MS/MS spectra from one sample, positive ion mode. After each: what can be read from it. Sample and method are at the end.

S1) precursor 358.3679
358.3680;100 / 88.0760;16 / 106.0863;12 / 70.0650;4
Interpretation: Composition C22H48NO2+; not identified further. It comes off at 13.4 min.
Peaks:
- 70.0650: C4H8N+
- 88.0760: C4H10NO+
- 106.0863: C4H12NO2+
- 358.3680: C22H48NO2+ precursor
Structure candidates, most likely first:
- behenic-acid, CCCCCCCCCCCCCCCCCCCCCC(=O)O as [M+NH4]+ (0.27)
- 2-[2-hydroxyethyl(octadecan-2-yl)amino]ethanol, CCCCCCCCCCCCCCCCC(C)N(CCO)CCO as [M+H]+ (0.06)
- none of these (0.67)

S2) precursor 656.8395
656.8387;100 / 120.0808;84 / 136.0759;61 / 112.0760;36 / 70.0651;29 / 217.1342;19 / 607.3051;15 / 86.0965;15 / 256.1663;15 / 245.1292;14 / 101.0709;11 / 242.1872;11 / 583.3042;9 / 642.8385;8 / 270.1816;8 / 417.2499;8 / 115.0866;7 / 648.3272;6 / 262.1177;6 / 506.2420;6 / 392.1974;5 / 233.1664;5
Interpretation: By mass alone: 115.0866 C5H11N2O+, 101.0709 C4H9N2O+, 86.0965 C5H12N+, 70.0651 C4H8N+. It comes off at 11.9 min.

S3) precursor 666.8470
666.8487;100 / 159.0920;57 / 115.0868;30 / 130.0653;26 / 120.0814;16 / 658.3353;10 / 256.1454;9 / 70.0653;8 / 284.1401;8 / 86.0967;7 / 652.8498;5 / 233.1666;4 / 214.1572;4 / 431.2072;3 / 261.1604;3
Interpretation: By mass alone: 115.0868 C5H11N2O+, 86.0967 C5H12N+, 70.0653 C4H8N+. It comes off at 11.3 min.

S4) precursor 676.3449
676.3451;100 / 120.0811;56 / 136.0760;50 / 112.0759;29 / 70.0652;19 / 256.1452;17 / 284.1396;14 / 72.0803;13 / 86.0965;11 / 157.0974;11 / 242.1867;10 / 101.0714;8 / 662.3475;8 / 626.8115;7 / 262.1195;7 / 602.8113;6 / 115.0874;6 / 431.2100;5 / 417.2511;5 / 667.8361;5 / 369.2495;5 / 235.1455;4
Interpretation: By mass alone: 115.0874 C5H11N2O+, 101.0714 C4H9N2O+, 86.0965 C5H12N+, 72.0803 C4H10N+, 70.0652 C4H8N+. It comes off at 11.2 min.

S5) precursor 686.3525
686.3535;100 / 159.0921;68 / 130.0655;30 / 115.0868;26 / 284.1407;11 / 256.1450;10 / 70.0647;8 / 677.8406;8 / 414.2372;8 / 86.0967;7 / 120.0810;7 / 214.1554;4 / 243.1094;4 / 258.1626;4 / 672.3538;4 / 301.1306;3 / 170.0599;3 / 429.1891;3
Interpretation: By mass alone: 130.0655 C9H8N+, 115.0868 C5H11N2O+, 86.0967 C5H12N+, 70.0647 C4H8N+. It comes off at 10.8 min.

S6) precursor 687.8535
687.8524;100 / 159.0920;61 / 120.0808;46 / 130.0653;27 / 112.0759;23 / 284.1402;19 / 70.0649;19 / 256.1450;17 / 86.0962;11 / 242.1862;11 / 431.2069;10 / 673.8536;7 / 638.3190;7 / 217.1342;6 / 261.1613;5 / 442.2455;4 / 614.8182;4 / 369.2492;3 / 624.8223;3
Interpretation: By mass alone: 86.0962 C5H12N+, 70.0649 C4H8N+. It comes off at 11.6 min.

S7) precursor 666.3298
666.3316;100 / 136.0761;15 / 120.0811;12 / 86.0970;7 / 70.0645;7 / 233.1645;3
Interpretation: Ranked ion formulas (unconfirmed): C30H52NO15+, score 0.22; C37H48NO10+, score 0.16. By mass alone: 86.0970 C5H12N+, 70.0645 C4H8N+. It comes off at 10.8 min.

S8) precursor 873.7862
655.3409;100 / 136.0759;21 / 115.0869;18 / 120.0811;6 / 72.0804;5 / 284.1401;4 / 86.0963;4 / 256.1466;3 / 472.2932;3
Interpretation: By mass alone: 120.0811 C8H10N+, 115.0869 C5H11N2O+, 72.0804 C4H10N+. It comes off at 10.8 min.

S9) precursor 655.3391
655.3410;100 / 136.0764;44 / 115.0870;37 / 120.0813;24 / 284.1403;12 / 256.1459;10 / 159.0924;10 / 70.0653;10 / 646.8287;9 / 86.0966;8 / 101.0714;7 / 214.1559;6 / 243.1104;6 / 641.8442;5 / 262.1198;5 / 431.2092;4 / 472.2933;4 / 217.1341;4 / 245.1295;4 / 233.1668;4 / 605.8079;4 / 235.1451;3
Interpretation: By mass alone: 115.0870 C5H11N2O+, 101.0714 C4H9N2O+, 86.0966 C5H12N+, 70.0653 C4H8N+. It comes off at 10.8 min.

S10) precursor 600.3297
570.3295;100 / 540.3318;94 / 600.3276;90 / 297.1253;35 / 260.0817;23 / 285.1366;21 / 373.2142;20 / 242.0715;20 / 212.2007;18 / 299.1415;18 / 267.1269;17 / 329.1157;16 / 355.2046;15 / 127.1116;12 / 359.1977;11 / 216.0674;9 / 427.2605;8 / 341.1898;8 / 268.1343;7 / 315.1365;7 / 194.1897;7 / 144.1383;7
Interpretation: Ranked ion formulas (unconfirmed): C30H51NO9P+, score 0.19. It comes off at 17.1 min.

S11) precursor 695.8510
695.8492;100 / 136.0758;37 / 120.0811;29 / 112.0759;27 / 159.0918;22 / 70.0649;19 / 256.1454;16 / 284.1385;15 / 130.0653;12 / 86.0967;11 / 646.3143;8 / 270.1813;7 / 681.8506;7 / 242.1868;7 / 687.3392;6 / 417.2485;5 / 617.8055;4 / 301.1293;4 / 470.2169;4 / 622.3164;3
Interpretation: Losses from the precursor: C6H6 to 617.8055. By mass alone: 86.0967 C5H12N+, 70.0649 C4H8N+. It comes off at 10.8 min.

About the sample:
Source: Burkholderia cenocepacia
MS platform: impact II
Study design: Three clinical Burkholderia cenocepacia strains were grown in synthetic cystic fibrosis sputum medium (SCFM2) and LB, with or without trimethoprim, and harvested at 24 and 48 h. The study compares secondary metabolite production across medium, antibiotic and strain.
Medium: SCFM2
Extract: ethyl acetate liquid-liquid
Strain: K56-2
Dose: 30 uM
Time: 48 h
Study: Burkholderia trimethoprim SCFM2vsLB
Tags: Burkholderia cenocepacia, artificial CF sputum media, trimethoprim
